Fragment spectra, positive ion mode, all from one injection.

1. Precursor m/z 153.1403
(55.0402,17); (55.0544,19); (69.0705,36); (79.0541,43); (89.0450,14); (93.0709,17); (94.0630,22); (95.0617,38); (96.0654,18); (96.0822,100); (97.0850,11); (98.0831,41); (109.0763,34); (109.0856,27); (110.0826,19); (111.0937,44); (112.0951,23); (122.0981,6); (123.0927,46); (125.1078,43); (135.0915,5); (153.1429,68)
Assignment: Neutral losses: C3H6 to 111.0937. Low-mass fragments fit 125.1078 C7H13N2+, 123.0927 C7H11N2+, 109.0763 C6H9N2+, 95.0617 C5H7N2+, 93.0709 C7H9+, 79.0541 C6H7+, 69.0705 C5H9+, 55.0544 C4H7+. No formula scored well. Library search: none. tR 5.5 min.

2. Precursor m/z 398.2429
(85.9984,3); (91.0571,28); (95.0494,13) C6H7O+; (105.0666,13) C3H9N2O2+; (231.1688,5) C11H23N2O3+; (296.1886,2); (314.1768,12) C19H24NO3+ (C4H8N2 lost); (383.2112,5); (398.2420,100) precursor
Assignment: Best ion formula, uncertain: C23H32N3O3+. A better scan would help confirm this. Estimated probability 0.74. tR 5.5 min.

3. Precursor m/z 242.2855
(56.0480,20); (57.0697,100) C4H9+; (58.0744,15)
Assignment: Best ion formula, uncertain: C16H36N+. Estimated probability 0.52. tR 5.6 min.

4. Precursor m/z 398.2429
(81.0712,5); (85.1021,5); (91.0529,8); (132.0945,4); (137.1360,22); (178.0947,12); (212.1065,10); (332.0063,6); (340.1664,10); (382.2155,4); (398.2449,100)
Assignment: Low-mass fragments fit 85.1021 C6H13+, 81.0712 C6H9+. No formula scored well. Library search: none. tR 5.4 min.

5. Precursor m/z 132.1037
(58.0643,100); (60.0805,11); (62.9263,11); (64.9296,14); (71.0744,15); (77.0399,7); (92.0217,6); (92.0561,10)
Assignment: No formula scored well. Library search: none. tR 5.4 min.

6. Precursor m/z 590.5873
(55.0542,5) C4H7+; (56.0476,6); (57.0707,9) C4H9+; (60.0441,9) C2H6NO+; (69.0734,4); (71.0863,5) C5H11+; (81.0691,11) C6H9+; (82.0639,9) C5H8N+; (85.0986,7); (96.0791,8); (97.0625,5); (170.1879,4); (172.0586,6); (238.2536,14) C16H32N+; (250.2514,100) C17H32N+; (251.2564,32); (252.2574,12); (264.2661,24) C18H34N+; (265.2721,15); (268.2601,17); (278.2849,19) C19H36N+; (282.2754,8)
Assignment: Probably Cer 39:1;O2, C39H77NO3, as [M+H-H2O]+. A better scan would help confirm this. Estimated probability 0.84. tR 5.7 min.

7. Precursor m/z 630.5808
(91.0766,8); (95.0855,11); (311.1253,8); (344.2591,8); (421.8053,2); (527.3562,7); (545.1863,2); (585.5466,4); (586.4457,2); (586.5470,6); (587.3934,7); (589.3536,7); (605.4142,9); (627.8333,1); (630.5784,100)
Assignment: Low-mass fragments fit 95.0855 C7H11+, 91.0766 C4H11O2+. No formula scored well. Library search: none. tR 5.5 min.

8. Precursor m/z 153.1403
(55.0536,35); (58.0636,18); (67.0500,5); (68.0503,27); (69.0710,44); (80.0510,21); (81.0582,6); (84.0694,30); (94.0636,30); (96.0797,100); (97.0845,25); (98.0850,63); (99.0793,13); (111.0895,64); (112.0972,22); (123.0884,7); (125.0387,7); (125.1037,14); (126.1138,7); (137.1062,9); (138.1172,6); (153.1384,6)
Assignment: Low-mass fragments fit 69.0710 C5H9+, 68.0503 C4H6N+. No formula scored well. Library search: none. tR 5.4 min.

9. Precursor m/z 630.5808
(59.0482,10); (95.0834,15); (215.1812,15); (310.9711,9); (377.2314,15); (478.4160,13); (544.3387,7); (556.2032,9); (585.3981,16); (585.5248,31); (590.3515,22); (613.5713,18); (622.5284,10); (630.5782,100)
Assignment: Neutral losses: C2H7N to 585.5248. Low-mass fragments fit 59.0482 C3H7O+. No formula scored well. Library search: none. tR 5.6 min.

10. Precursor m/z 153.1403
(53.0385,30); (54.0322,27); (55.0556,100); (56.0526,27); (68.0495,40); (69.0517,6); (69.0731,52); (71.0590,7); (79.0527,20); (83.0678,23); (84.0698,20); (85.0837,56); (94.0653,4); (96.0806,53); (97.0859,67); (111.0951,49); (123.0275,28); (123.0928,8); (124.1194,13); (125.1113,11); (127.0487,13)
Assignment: Low-mass fragments fit 123.0928 C7H11N2+, 96.0806 C6H10N+, 68.0495 C4H6N+, 55.0556 C4H7+, 53.0385 C4H5+. No formula scored well. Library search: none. tR 5.5 min.

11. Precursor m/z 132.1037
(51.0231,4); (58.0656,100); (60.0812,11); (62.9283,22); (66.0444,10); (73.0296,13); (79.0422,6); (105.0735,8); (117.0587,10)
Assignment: Neutral losses: C3H9N to 73.0296. Low-mass fragments fit 73.0296 C3H5O2+, 60.0812 C3H10N+, 58.0656 C3H8N+. No formula scored well. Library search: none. tR 5.5 min.

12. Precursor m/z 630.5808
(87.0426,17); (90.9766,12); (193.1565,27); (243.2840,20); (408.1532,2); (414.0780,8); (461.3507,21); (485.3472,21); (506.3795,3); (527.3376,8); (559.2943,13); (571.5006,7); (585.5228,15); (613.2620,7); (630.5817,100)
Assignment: Neutral losses: C2H7N to 585.5228. Low-mass fragments fit 87.0426 C4H7O2+. No formula scored well. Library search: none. tR 5.5 min.

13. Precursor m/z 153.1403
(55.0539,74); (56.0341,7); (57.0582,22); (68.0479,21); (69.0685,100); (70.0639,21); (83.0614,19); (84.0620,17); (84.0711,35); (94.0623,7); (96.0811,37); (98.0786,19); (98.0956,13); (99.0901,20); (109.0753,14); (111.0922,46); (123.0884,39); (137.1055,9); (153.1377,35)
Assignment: Low-mass fragments fit 111.0922 C6H11N2+, 96.0811 C6H10N+, 83.0614 C4H7N2+. No formula scored well. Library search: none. tR 5.5 min.

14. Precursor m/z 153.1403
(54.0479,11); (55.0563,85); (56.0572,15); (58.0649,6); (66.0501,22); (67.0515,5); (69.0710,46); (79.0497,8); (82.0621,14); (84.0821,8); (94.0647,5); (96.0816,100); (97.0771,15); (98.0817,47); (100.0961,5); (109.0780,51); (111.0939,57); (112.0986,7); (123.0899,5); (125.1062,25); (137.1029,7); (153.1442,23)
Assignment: Neutral losses: C3H6 to 111.0939, C4H8 to 97.0771. Low-mass fragments fit 97.0771 C5H9N2+, 96.0816 C6H10N+, 84.0821 C5H10N+, 69.0710 C5H9+, 58.0649 C3H8N+. No formula scored well. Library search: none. tR 5.5 min.

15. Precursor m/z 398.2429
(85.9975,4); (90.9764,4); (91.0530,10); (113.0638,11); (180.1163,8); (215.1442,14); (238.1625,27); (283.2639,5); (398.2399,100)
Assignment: Best ion formula, uncertain: C23H32N3O3+. A better scan would help confirm this. tR 5.5 min.

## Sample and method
Organism listed for the study: Marine sponges, algae and tunicates
Study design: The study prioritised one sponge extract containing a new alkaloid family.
Sample: material: marine sponge n-BuOH extract; extract: n-BuOH partition of EtOH extract; method: UPLC-QTOF MS/MS, Agilent 6545
Dataset: Marine Specimens Lab
